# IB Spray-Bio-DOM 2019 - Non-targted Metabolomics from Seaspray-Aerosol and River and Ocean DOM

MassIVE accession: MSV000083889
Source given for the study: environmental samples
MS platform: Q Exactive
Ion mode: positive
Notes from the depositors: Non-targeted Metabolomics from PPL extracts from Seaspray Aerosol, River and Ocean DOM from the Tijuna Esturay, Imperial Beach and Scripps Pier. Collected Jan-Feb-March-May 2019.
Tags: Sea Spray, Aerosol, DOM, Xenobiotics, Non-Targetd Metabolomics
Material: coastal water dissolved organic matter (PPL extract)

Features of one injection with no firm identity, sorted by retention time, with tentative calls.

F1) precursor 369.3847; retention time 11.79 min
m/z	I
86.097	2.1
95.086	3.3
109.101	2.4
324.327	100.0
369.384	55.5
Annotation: [M+H]+ of C23H48N2O; probably Stearamidopropyl dimethylamine, CCCCCCCCCCCCCCCCCC(=O)NCCCN(C)C or a near isomer.
Possible structures for C23H48N2O [M+H]+ (probability): Stearamidopropyl dimethylamine, CCCCCCCCCCCCCCCCCC(=O)NCCCN(C)C: 0.81; none of these: 0.19
Peak formulas, by exact mass: 369.384 precursor; 324.327 C21H42NO+

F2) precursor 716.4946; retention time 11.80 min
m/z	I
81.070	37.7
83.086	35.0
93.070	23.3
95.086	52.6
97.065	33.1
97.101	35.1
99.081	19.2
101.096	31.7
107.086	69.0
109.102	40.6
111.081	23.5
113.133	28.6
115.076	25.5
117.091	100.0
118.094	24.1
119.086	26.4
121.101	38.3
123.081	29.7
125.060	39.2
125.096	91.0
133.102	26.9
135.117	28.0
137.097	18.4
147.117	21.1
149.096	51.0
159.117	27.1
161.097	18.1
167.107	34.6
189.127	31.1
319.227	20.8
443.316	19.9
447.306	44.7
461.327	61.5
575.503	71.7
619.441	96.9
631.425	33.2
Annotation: Tentatively CCC1(C2OC(C3OC(CO)(OC)C(C)CC3C)CC2C)CCC(C2(C)CCC3(CC(O)C(C)C(C(C)C(OC)C(C)C(=O)OC)O3)O2)O1 or a related isomer (C38H66O11, [M+NH4]+).
Possible structures for C38H66O11 [M+NH4]+ (probability): CCC1(C2OC(C3OC(CO)(OC)C(C)CC3C)CC2C)CCC(C2(C)CCC3(CC(O)C(C)C(C(C)C(OC)C(C)C(=O)OC)O3)O2)O1: 0.11; CCOC(=O)C(C)C(OC)C(C)C1OC2(CCC(C)(C3CCC(CC)(C4OC(C5OC(O)(CO)C(C)CC5C)CC4C)O3)O2)CC(O)C1C (in silico): 0.03; none of these: 0.86
Peak formulas, by exact mass: 575.503 C37H67O4+; 319.227 C20H31O3+; 189.127 C13H17O+; 167.107 C10H15O2+; 161.097 C11H13O+; 159.117 C12H15+; 149.096 C10H13O+; 147.117 C11H15+; 137.097 C9H13O+; 135.117 C10H15+; 125.096 C8H13O+; 125.060 C7H9O2+; 123.081 C8H11O+; 121.101 C9H13+; 119.086 C9H11+; 117.091 C6H13O2+; 115.076 C6H11O2+; 113.133 C8H17+; 111.081 C7H11O+; 109.102 C8H13+; 107.086 C8H11+; 101.096 C6H13O+; 99.081 C6H11O+; 97.101 C7H13+; 97.065 C6H9O+; 95.086 C7H11+; 93.070 C7H9+; 83.086 C6H11+; 81.070 C6H9+

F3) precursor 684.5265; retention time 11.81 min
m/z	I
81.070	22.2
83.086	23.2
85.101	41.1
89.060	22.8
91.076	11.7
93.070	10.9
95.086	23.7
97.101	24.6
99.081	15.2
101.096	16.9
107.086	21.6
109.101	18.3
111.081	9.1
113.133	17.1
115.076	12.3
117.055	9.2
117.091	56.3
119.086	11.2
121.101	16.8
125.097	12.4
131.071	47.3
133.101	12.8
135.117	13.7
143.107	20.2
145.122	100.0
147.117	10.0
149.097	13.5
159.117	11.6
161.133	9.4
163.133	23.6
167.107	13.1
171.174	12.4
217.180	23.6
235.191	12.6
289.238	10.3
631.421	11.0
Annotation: Low-mass fragments fit 171.174 C11H23O+, 167.107 C10H15O2+, 163.133 C8H19O3+, 161.133 C12H17+, 159.117 C12H15+, 149.097 C10H13O+, 147.117 C11H15+, 145.122 C8H17O2+, 143.107 C8H15O2+, 135.117 C10H15+, 131.071 C6H11O3+, 125.097 C8H13O+, 121.101 C9H13+, 119.086 C9H11+, 117.091 C6H13O2+, 117.055 C5H9O3+, 115.076 C6H11O2+, 113.133 C8H17+, 111.081 C7H11O+, 109.101 C8H13+, 107.086 C8H11+, 101.096 C6H13O+, 99.081 C6H11O+, 97.101 C7H13+, 95.086 C7H11+, 93.070 C7H9+, 91.076 C4H11O2+, 89.060 C4H9O2+, 85.101 C6H13+, 83.086 C6H11+, 81.070 C6H9+. Candidate ion formulas, none certain: C35H74NO11+, score 0.32. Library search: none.

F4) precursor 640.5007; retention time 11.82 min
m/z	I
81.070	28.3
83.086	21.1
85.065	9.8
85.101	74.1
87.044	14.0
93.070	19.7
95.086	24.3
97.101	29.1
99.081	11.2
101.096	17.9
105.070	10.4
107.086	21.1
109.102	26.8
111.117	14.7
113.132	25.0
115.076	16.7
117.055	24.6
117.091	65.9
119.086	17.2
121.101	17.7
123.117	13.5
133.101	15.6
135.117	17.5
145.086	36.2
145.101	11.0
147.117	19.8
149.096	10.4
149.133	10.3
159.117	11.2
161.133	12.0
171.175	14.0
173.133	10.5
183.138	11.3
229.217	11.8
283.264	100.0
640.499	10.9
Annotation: Ion formula probably C33H70NO10+. This ion alone may not settle the call.
Peak formulas, by exact mass: 640.499 precursor; 283.264 C18H35O2+; 229.217 C14H29O2+; 183.138 C11H19O2+; 173.133 C13H17+; 171.175 C11H23O+; 161.133 C12H17+; 159.117 C12H15+; 149.133 C11H17+; 149.096 C10H13O+; 147.117 C11H15+; 145.101 C11H13+; 145.086 C7H13O3+; 135.117 C10H15+; 123.117 C9H15+; 121.101 C9H13+; 119.086 C9H11+; 117.091 C6H13O2+; 117.055 C5H9O3+; 115.076 C6H11O2+; 113.132 C8H17+; 111.117 C8H15+; 109.102 C8H13+; 107.086 C8H11+; 105.070 C8H9+; 101.096 C6H13O+; 99.081 C6H11O+; 97.101 C7H13+; 95.086 C7H11+; 93.070 C7H9+; 87.044 C4H7O2+; 85.101 C6H13+; 85.065 C5H9O+; 83.086 C6H11+; 81.070 C6H9+

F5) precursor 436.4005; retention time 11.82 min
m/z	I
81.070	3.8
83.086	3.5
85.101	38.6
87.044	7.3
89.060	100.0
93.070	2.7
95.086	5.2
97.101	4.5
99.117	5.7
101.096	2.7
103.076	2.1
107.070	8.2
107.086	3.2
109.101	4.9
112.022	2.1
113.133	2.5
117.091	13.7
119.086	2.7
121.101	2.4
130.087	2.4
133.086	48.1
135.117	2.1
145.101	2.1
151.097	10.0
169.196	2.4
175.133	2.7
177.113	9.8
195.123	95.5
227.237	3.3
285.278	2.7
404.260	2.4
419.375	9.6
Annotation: [M+NH4]+ of C24H50O5; probably 2-[2-[2-(2-hexadecoxyethoxy)ethoxy]ethoxy]ethanol, CCCCCCCCCCCCCCCCOCCOCCOCCOCCO or a near isomer.
Possible structures for C24H50O5 [M+NH4]+ (probability): 2-[2-[2-(2-hexadecoxyethoxy)ethoxy]ethoxy]ethanol, CCCCCCCCCCCCCCCCOCCOCCOCCOCCO: 0.70; none of these: 0.30
Peak formulas, by exact mass: 419.375 C24H51O5+; 195.123 C8H19O5+; 151.097 C6H15O4+; 117.091 C6H13O2+; 109.101 C8H13+; 107.070 C4H11O3+; 99.117 C7H15+; 97.101 C7H13+; 95.086 C7H11+; 87.044 C4H7O2+; 85.101 C6H13+

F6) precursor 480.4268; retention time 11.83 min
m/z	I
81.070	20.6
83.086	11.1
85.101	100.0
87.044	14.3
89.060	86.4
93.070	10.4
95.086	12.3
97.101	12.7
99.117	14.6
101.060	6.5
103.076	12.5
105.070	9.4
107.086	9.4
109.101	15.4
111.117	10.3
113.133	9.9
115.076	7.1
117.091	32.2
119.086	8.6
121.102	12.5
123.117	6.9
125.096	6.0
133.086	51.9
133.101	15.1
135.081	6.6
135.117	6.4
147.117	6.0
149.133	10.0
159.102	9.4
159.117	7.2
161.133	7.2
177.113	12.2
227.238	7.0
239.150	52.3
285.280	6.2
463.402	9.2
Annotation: Tentatively 2-[2-[2-[2-(2-hexadecoxyethoxy)ethoxy]ethoxy]ethoxy]ethanol, CCCCCCCCCCCCCCCCOCCOCCOCCOCCOCCO or a related isomer (C26H54O6, [M+NH4]+).
Possible structures for C26H54O6 [M+NH4]+ (probability): 2-[2-[2-[2-(2-hexadecoxyethoxy)ethoxy]ethoxy]ethoxy]ethanol, CCCCCCCCCCCCCCCCOCCOCCOCCOCCOCCO: 0.34; none of these: 0.66
Peak formulas, by exact mass: 239.150 C10H23O6+; 227.238 C15H31O+; 161.133 C12H17+; 159.117 C12H15+; 159.102 C8H15O3+; 149.133 C11H17+; 147.117 C11H15+; 135.117 C10H15+; 135.081 C9H11O+; 125.096 C8H13O+; 123.117 C9H15+; 121.102 C9H13+; 119.086 C9H11+; 117.091 C6H13O2+; 115.076 C6H11O2+; 113.133 C8H17+; 111.117 C8H15+; 109.101 C8H13+; 107.086 C8H11+; 105.070 C8H9+; 103.076 C5H11O2+; 101.060 C5H9O2+; 99.117 C7H15+; 97.101 C7H13+; 95.086 C7H11+; 93.070 C7H9+; 87.044 C4H7O2+; 85.101 C6H13+; 83.086 C6H11+; 81.070 C6H9+

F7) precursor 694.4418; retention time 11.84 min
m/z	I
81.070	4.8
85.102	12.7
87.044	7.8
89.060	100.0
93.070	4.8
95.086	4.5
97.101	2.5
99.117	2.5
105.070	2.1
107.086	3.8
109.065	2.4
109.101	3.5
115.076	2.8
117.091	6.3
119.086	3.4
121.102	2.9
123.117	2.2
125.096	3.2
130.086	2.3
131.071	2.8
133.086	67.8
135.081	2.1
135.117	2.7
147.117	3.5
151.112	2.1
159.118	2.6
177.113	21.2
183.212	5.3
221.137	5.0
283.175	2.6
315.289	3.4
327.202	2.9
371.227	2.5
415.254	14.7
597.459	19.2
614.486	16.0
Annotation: Tentatively CCCCCCCCCCCCCOCCOCCOCCOCCOCCOCCOCCOCCOCCOS(=O)(=O)O or a related isomer (C31H64O13S, [M+NH4]+).
Possible structures for C31H64O13S [M+NH4]+ (probability): CCCCCCCCCCCCCOCCOCCOCCOCCOCCOCCOCCOCCOCCOS(=O)(=O)O: 0.35; none of these: 0.65
Peak formulas, by exact mass: 597.459 C31H65O10+; 415.254 C18H39O10+; 183.212 C13H27+; 177.113 C8H17O4+; 117.091 C6H13O2+; 95.086 C7H11+; 93.070 C7H9+; 89.060 C4H9O2+; 87.044 C4H7O2+; 85.102 C6H13+; 81.070 C6H9+

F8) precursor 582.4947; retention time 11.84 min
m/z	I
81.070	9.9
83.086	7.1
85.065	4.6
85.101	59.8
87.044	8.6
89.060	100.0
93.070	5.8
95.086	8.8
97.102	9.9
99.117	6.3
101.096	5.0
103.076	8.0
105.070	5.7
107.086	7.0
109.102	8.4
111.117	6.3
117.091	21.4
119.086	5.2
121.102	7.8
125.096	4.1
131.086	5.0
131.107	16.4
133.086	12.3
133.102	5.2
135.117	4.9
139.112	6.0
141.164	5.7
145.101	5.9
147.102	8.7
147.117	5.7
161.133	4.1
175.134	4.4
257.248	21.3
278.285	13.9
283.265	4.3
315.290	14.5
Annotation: Tentatively CCCCCCCCCCCCCCOCC(C)OCC(C)OCC(C)OCCOCCOCCOCCO or a related isomer (C31H64O8, [M+NH4]+).
Peak formulas, by exact mass: 315.290 C19H39O3+; 278.285 C19H36N+; 257.248 C16H33O2+; 175.134 C9H19O3+; 161.133 C12H17+; 147.117 C11H15+; 147.102 C7H15O3+; 145.101 C11H13+; 141.164 C10H21+; 139.112 C9H15O+; 135.117 C10H15+; 131.107 C7H15O2+; 131.086 C10H11+; 125.096 C8H13O+; 121.102 C9H13+; 119.086 C9H11+; 117.091 C6H13O2+; 111.117 C8H15+; 109.102 C8H13+; 107.086 C8H11+; 105.070 C8H9+; 103.076 C5H11O2+; 101.096 C6H13O+; 99.117 C7H15+; 97.102 C7H13+; 95.086 C7H11+; 93.070 C7H9+; 87.044 C4H7O2+; 85.101 C6H13+; 85.065 C5H9O+; 83.086 C6H11+; 81.070 C6H9+

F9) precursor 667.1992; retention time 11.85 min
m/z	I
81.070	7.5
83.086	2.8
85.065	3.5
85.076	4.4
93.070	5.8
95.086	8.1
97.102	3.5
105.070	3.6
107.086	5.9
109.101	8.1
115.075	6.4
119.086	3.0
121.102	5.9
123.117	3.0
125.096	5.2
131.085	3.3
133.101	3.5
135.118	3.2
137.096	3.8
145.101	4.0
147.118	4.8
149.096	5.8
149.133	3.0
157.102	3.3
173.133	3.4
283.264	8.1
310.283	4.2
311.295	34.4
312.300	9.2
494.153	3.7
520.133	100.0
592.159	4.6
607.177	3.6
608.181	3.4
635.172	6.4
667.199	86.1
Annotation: Low-mass fragments fit 149.096 C10H13O+, 125.096 C8H13O+, 121.102 C9H13+, 115.075 C6H11O2+, 109.101 C8H13+, 107.086 C8H11+, 95.086 C7H11+, 93.070 C7H9+, 81.070 C6H9+. No formula scored well. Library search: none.

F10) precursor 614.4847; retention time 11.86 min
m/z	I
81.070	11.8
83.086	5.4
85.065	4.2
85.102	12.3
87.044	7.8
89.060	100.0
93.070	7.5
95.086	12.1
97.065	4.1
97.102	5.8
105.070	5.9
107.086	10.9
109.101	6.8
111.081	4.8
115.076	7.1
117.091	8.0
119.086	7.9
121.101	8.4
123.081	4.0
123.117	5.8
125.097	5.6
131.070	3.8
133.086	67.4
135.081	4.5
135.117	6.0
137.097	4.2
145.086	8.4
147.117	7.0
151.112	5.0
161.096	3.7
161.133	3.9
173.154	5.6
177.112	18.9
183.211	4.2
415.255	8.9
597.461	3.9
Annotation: Likely formula C31H64O10 ([M+NH4]+, ion C31H68NO10+).
Possible structures for C31H64O10 [M+NH4]+ (probability): CCCCCCCCCCCCCOCCOCCOCCOCCOCCOCCOCCOCCOCCO: 0.18; none of these: 0.82
Peak formulas, by exact mass: 415.255 C18H39O10+; 183.211 C13H27+; 177.112 C8H17O4+; 173.154 C10H21O2+; 151.112 C10H15O+; 147.117 C11H15+; 145.086 C7H13O3+; 137.097 C9H13O+; 135.117 C10H15+; 135.081 C9H11O+; 125.097 C8H13O+; 123.117 C9H15+; 121.101 C9H13+; 119.086 C9H11+; 117.091 C6H13O2+; 115.076 C6H11O2+; 111.081 C7H11O+; 109.101 C8H13+; 107.086 C8H11+; 105.070 C8H9+; 97.102 C7H13+; 97.065 C6H9O+; 95.086 C7H11+; 93.070 C7H9+; 89.060 C4H9O2+; 87.044 C4H7O2+; 85.102 C6H13+; 85.065 C5H9O+; 83.086 C6H11+; 81.070 C6H9+

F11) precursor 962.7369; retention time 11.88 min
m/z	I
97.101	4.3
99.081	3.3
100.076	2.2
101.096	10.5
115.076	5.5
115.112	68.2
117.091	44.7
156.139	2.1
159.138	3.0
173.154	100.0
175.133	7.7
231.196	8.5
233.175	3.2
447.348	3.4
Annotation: Ion formula probably C49H104NO16+.
Possible structures for C49H100O16 [M+NH4]+ (probability): CCCCOCC(C)OCC(C)OCC(C)OCC(C)OCC(C)OCC(C)OCC(C)OCC(C)OCC(C)OCC(C)OCC(C)OCC(C)OCC(C)OCC(C)OCC(C)O (in silico): 0.13; none of these: 0.87
Peak formulas, by exact mass: 231.196 C13H27O3+; 175.133 C9H19O3+; 173.154 C10H21O2+; 117.091 C6H13O2+; 115.112 C7H15O+; 115.076 C6H11O2+; 101.096 C6H13O+; 97.101 C7H13+

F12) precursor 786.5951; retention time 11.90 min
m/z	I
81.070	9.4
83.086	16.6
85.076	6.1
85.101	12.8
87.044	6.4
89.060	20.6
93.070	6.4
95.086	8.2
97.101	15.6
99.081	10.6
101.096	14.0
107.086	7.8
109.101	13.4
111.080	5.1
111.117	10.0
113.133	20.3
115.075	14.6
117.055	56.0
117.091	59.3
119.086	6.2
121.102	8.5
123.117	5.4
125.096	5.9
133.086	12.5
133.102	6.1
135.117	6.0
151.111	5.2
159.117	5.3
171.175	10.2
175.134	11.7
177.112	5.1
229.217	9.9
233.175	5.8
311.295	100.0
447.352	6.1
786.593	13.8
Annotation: Tentatively CCCCCCCCCCCCCCCCCC(=O)OCCOCCOCCOCCOCCOCCOCCOCCOCCOCCOCCO or a related isomer (C40H80O13, [M+NH4]+). A better scan would help confirm this.
Possible structures for C40H80O13 [M+NH4]+ (probability): CCCCCCCCCCCCCCCCCC(=O)OCCOCCOCCOCCOCCOCCOCCOCCOCCOCCOCCO: 0.62; none of these: 0.38
Peak formulas, by exact mass: 786.593 precursor; 311.295 C20H39O2+; 233.175 C12H25O4+; 229.217 C14H29O2+; 177.112 C8H17O4+; 175.134 C9H19O3+; 171.175 C11H23O+; 159.117 C12H15+; 151.111 C10H15O+; 135.117 C10H15+; 125.096 C8H13O+; 123.117 C9H15+; 121.102 C9H13+; 119.086 C9H11+; 117.091 C6H13O2+; 117.055 C5H9O3+; 115.075 C6H11O2+; 113.133 C8H17+; 111.117 C8H15+; 111.080 C7H11O+; 109.101 C8H13+; 107.086 C8H11+; 101.096 C6H13O+; 99.081 C6H11O+; 97.101 C7H13+; 95.086 C7H11+; 93.070 C7H9+; 89.060 C4H9O2+; 87.044 C4H7O2+; 85.101 C6H13+; 83.086 C6H11+; 81.070 C6H9+

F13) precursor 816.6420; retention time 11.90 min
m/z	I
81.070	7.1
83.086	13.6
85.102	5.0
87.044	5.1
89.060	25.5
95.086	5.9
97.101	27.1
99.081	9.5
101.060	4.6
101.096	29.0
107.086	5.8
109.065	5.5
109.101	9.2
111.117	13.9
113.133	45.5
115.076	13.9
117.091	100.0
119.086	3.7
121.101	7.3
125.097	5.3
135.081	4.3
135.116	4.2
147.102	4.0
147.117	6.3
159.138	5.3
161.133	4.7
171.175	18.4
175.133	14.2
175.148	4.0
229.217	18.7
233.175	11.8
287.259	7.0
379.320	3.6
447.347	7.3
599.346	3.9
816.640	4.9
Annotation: Likely formula C42H86O13 ([M+NH4]+, ion C42H90NO13+).
Possible structures for C42H86O13 [M+NH4]+ (probability): CCCCCCCCOCC(C)OCC(C)OCC(C)OCC(C)OCC(C)OCC(C)OCC(C)OCC(C)OCC(C)OCC(C)OCCOCCO (in silico): 0.10; none of these: 0.90
Peak formulas, by exact mass: 816.640 precursor; 447.347 C28H47O4+; 287.259 C17H35O3+; 233.175 C12H25O4+; 229.217 C14H29O2+; 175.133 C9H19O3+; 171.175 C11H23O+; 161.133 C12H17+; 159.138 C9H19O2+; 147.117 C11H15+; 147.102 C7H15O3+; 135.116 C10H15+; 135.081 C9H11O+; 125.097 C8H13O+; 121.101 C9H13+; 117.091 C6H13O2+; 115.076 C6H11O2+; 113.133 C8H17+; 111.117 C8H15+; 109.101 C8H13+; 109.065 C7H9O+; 107.086 C8H11+; 101.096 C6H13O+; 101.060 C5H9O2+; 99.081 C6H11O+; 97.101 C7H13+; 95.086 C7H11+; 89.060 C4H9O2+; 87.044 C4H7O2+; 85.102 C6H13+; 83.086 C6H11+; 81.070 C6H9+

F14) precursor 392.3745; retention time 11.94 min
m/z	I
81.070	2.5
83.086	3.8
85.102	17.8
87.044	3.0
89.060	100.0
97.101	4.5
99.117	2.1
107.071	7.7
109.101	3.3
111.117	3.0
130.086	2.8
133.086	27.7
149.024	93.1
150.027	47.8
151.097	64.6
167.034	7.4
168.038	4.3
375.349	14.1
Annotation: [M+NH4]+ of C22H46O4; probably 2-[2-(2-hexadecoxyethoxy)ethoxy]ethanol, CCCCCCCCCCCCCCCCOCCOCCOCCO or a near isomer.
Possible structures for C22H46O4 [M+NH4]+ (probability): 2-[2-(2-hexadecoxyethoxy)ethoxy]ethanol, CCCCCCCCCCCCCCCCOCCOCCOCCO: 0.71; none of these: 0.29
Peak formulas, by exact mass: 151.097 C6H15O4+; 107.071 C4H11O3+; 97.101 C7H13+; 85.102 C6H13+

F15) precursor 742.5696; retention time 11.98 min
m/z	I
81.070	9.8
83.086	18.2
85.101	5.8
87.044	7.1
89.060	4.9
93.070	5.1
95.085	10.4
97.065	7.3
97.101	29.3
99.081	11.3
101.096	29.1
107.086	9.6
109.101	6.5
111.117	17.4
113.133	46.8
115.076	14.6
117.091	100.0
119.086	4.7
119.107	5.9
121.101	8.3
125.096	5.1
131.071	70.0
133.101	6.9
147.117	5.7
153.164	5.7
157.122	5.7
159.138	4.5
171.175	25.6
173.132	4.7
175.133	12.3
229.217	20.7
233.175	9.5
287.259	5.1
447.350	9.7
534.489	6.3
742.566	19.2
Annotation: Low-mass fragments fit 171.175 C11H23O+, 157.122 C9H17O2+, 153.164 C11H21+, 147.117 C11H15+, 131.071 C6H11O3+, 125.096 C8H13O+, 121.101 C9H13+, 119.107 C6H15O2+, 117.091 C6H13O2+, 115.076 C6H11O2+, 113.133 C8H17+, 111.117 C8H15+, 109.101 C8H13+, 107.086 C8H11+, 101.096 C6H13O+, 99.081 C6H11O+, 97.101 C7H13+, 97.065 C6H9O+, 95.085 C7H11+, 93.070 C7H9+, 87.044 C4H7O2+, 85.101 C6H13+, 83.086 C6H11+, 81.070 C6H9+. No formula scored well. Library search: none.

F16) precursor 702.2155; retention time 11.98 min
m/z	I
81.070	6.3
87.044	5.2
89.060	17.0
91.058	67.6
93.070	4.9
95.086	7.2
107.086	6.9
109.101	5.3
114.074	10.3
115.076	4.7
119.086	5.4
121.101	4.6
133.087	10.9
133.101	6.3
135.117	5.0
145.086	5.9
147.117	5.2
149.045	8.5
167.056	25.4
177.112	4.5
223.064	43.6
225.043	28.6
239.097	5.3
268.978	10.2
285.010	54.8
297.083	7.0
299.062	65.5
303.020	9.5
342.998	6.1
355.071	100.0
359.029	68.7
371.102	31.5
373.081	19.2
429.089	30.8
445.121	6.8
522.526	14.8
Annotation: Likely siloxane background ion.
